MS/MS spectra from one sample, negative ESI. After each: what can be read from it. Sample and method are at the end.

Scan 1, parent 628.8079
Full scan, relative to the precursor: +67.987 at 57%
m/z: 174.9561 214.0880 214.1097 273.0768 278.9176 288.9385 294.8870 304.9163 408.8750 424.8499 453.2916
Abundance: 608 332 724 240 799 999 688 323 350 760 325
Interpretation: Reads as inorganic or metal-containing ion. Observed at 1403 s. Collision energy 25.

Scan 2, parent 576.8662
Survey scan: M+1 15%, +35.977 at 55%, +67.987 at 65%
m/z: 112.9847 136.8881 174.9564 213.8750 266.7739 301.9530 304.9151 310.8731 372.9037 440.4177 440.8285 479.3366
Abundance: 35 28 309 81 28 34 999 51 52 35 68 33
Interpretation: Reads as inorganic or metal-containing ion. Observed at 1402 s. Collision energy 25.

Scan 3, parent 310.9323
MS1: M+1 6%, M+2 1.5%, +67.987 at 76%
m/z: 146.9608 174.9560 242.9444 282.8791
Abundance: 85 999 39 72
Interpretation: Reads as inorganic or metal-containing ion. Observed at 1404 s. Collision energy 25.

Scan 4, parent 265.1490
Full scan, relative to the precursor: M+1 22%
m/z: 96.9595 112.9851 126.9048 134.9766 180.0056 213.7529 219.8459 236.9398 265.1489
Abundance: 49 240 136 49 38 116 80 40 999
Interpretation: Reads as inorganic or metal-containing ion. Observed at 1401 s. Collision energy 25.

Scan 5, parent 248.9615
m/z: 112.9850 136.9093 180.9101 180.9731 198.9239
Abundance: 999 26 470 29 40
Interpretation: Reads as inorganic or metal-containing ion. This scan alone may not settle the call. The spectrum may be mixed. Observed at 1403 s. Collision energy 25.

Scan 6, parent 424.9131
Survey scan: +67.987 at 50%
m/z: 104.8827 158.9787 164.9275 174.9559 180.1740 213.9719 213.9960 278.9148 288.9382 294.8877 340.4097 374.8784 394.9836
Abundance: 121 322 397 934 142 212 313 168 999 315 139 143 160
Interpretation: Reads as inorganic or metal-containing ion. Observed at 1404 s. Collision energy 25.

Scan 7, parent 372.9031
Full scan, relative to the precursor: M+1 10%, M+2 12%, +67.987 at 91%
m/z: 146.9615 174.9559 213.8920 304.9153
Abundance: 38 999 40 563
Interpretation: Reads as inorganic or metal-containing ion. Observed at 1402 s. Collision energy 25.

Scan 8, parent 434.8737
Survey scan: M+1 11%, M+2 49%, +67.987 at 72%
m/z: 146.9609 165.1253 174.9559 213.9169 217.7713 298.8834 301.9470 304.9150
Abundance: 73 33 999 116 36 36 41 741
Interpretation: Reads as inorganic or metal-containing ion. Observed at 1406 s. Collision energy 25.

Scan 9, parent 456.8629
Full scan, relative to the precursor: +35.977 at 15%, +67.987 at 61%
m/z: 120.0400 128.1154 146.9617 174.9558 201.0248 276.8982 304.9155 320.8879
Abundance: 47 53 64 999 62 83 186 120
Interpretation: Reads as inorganic or metal-containing ion. Observed at 1406 s. Collision energy 25.

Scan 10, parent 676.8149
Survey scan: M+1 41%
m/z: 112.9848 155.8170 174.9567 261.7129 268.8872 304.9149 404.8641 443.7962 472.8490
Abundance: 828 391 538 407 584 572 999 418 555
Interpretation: Reads as inorganic or metal-containing ion. Observed at 1405 s. Collision energy 25.

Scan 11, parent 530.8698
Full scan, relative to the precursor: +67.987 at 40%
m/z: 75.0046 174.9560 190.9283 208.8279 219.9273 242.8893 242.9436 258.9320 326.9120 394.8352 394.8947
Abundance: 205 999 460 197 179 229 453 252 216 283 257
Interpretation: Reads as inorganic or metal-containing ion. Observed at 1403 s. Collision energy 25.

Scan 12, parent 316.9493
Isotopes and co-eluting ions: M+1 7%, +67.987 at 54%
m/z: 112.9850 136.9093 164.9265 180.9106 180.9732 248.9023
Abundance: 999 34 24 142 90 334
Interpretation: Reads as inorganic or metal-containing ion. Observed at 1403 s. Collision energy 25.

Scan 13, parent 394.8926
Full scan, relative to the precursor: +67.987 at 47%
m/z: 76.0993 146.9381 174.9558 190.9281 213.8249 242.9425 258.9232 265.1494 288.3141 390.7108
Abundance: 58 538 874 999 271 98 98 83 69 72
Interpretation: Reads as inorganic or metal-containing ion. Observed at 1404 s. Collision energy 25.

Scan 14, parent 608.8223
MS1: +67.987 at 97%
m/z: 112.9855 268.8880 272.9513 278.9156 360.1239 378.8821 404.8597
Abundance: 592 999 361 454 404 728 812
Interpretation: Reads as inorganic or metal-containing ion. Observed at 1402 s. Collision energy 25.

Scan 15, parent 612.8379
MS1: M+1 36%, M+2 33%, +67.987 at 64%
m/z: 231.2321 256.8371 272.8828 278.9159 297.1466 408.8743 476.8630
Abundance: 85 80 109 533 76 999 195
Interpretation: Reads as inorganic or metal-containing ion. Observed at 1401 s. Collision energy 25.

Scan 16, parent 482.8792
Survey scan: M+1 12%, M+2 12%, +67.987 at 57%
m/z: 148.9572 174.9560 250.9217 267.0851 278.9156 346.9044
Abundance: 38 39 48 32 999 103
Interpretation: Reads as inorganic or metal-containing ion. Observed at 1406 s. Collision energy 25.

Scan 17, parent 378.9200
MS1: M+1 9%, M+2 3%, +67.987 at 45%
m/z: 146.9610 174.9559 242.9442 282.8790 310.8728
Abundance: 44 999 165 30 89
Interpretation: Reads as inorganic or metal-containing ion. Observed at 1402 s. Collision energy 25.

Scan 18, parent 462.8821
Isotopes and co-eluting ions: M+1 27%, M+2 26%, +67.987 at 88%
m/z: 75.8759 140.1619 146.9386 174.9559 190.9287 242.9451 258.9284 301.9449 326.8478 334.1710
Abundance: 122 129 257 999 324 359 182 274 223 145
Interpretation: Reads as inorganic or metal-containing ion. Observed at 1403 s. Collision energy 25.

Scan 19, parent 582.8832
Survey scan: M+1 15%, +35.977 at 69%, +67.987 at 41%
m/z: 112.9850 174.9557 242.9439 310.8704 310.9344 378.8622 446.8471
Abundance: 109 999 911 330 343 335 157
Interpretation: Reads as inorganic or metal-containing ion. Observed at 1402 s. Collision energy 25.

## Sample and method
Organism: Homo sapiens
Acquired on: ABI Sciex 6600 TripleTOF
Preparation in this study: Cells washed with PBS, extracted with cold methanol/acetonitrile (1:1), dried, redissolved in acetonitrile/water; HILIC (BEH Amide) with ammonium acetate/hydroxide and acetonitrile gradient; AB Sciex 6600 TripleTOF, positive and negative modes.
Genotype: wild type
Strain: PLC/PRF/5 (PLC) hepatocellular carcinoma cell line
Material: Cultured cells
Sample: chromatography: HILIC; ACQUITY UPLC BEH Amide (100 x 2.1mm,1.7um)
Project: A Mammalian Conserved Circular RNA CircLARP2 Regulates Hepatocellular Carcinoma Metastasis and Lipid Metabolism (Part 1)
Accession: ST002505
